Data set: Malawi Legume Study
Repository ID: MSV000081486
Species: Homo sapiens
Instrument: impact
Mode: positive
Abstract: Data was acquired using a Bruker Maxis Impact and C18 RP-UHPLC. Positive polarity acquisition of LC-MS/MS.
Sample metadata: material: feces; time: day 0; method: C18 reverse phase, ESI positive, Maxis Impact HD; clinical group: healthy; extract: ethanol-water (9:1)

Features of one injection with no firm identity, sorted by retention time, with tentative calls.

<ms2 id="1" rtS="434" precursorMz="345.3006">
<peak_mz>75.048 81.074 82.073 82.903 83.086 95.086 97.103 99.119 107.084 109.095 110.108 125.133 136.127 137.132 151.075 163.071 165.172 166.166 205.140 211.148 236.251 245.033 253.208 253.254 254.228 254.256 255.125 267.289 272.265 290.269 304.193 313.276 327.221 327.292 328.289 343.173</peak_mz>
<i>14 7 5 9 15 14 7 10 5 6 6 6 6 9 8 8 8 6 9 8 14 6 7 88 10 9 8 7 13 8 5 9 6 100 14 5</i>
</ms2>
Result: Neutral losses: H2O to 327.292. Fragment formulas: 327.292 C20H39O3+, 253.254 C17H33O+. A weak lead: MG 17:0, C20H40O4, [M+H]+. Estimated probability 0.64.

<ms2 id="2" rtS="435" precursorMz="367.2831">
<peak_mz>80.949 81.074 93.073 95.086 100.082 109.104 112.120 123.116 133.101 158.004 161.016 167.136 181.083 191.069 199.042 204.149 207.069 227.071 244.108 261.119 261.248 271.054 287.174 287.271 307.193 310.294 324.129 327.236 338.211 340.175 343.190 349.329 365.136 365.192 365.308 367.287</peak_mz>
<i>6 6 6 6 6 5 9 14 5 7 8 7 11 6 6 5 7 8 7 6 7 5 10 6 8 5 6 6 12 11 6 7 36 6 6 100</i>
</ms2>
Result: By mass alone: 133.101 C10H13+, 95.086 C7H11+.

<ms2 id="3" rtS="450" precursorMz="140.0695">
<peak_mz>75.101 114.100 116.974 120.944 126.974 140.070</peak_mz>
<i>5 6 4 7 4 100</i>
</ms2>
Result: Best ion formula, uncertain: C5H11NNaO2+. This scan alone may not settle the call.

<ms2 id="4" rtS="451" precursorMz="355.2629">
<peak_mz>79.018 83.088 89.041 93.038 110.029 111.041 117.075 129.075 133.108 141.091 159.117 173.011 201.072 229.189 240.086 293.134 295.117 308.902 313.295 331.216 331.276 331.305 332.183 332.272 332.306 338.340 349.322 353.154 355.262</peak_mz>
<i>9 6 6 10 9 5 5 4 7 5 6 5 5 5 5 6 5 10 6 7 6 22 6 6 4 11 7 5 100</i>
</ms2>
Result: Best ion formula, uncertain: C22H36NaO2+. This ion alone may not settle the call.

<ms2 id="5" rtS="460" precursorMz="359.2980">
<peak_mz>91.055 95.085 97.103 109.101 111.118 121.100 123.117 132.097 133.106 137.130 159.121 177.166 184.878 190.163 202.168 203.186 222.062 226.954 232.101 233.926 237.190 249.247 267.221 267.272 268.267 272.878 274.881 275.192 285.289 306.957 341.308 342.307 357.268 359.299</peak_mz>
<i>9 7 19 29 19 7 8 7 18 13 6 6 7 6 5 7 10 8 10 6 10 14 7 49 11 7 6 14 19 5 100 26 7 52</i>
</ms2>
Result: By mass alone: 123.117 C9H15+, 109.101 C8H13+, 97.103 C7H13+, 91.055 C7H7+.

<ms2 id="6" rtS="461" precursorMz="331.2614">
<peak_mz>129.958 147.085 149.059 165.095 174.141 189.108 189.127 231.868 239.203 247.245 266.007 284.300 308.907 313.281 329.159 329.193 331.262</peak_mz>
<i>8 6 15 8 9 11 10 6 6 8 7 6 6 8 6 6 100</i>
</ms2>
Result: Ion formula C20H36NaO2+; adduct and structure open. This ion alone may not settle the call.

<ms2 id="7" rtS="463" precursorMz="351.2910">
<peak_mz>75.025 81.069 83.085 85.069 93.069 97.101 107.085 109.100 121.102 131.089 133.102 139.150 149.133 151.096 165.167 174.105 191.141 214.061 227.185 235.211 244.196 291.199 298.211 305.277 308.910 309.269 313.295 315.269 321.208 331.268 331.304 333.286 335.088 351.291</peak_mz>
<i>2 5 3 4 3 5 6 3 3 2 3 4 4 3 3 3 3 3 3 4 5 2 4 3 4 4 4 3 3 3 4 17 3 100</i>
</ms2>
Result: Neutral losses: 2 H2O to 315.269. Best ion formula, uncertain: C22H39O3+.

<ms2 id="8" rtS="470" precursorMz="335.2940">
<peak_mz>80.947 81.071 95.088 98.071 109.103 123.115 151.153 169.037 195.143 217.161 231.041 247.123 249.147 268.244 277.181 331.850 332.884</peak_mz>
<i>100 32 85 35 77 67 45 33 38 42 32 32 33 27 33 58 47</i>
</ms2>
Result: Best ion formula, uncertain: C22H39O2+. This scan alone may not settle the call. Much of the strong signal is not assigned to this ion.

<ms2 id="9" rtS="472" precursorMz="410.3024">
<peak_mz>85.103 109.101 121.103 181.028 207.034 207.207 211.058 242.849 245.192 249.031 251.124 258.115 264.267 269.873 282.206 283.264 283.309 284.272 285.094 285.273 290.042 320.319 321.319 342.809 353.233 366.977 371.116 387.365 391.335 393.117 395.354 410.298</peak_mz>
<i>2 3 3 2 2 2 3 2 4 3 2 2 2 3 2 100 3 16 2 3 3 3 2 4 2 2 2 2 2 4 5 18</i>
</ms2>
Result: Peaks explained: 284.272 C16H34N3O+, 283.264 C18H35O2+. Best ion formula, uncertain: C22H40N3O4+. Estimated probability 0.53.

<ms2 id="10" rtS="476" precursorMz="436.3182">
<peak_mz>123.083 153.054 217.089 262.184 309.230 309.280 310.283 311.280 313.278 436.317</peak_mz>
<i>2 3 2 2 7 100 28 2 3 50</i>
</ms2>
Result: Best ion formula, uncertain: C24H42N3O4+. Estimated probability 0.58.
Candidates for C24H41N3O4 [M+H]+, with the chance of each: CCCCCCCCC=CCCCCCCCC(=O)OCCn1cc([N+](=O)[O-])nc1C (in silico), p=13%; none of these, p=87%

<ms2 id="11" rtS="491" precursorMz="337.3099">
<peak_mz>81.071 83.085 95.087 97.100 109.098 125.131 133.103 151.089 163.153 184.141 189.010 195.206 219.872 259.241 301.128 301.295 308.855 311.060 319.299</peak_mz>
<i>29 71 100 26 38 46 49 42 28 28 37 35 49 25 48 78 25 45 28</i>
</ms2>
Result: Neutral losses: H2O to 319.299. Fragments: 83.085 C6H11+, 81.071 C6H9+. Likely formula C22H40O2 ([M+H]+, ion C22H41O2+).

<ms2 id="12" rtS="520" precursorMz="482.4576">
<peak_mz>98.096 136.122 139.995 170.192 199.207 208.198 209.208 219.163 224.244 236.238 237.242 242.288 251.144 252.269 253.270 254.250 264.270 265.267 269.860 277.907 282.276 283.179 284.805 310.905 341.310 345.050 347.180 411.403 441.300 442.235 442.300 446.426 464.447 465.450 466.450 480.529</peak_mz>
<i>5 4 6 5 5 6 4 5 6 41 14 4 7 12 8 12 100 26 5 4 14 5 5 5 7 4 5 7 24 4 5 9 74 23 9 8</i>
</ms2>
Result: Neutral losses: H2O to 464.447. Best ion formula, uncertain: C30H60NO3+. This ion alone may not settle the call. Estimated probability 0.83.

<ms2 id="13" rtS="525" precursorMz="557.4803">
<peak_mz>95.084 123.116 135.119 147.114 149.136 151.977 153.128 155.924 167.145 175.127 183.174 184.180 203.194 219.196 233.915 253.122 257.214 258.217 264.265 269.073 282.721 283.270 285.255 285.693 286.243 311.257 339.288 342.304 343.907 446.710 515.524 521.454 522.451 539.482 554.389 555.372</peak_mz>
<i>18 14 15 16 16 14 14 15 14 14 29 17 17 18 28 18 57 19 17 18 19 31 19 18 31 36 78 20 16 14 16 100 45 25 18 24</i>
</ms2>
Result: Best ion formula, uncertain: C33H65O6+. Much of the strong signal is not assigned to this ion.

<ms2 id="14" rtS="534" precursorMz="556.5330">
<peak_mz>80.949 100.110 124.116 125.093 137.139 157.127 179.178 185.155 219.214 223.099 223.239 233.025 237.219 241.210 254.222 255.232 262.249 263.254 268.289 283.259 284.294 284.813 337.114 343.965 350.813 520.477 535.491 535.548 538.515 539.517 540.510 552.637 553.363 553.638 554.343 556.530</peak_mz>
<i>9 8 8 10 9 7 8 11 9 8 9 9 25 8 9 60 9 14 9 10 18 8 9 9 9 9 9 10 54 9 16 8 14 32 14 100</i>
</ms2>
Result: Best ion formula, uncertain: C34H70NO4+.

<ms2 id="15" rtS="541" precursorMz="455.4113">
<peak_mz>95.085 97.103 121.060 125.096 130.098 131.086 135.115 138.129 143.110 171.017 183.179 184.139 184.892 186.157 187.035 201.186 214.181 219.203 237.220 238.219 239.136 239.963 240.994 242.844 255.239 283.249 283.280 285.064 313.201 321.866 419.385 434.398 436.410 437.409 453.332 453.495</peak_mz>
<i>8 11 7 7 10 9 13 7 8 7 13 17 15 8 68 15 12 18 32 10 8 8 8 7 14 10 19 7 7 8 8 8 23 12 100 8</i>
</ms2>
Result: Best ion formula, uncertain: C28H55O4+. Much of the strong signal is not assigned to this ion.
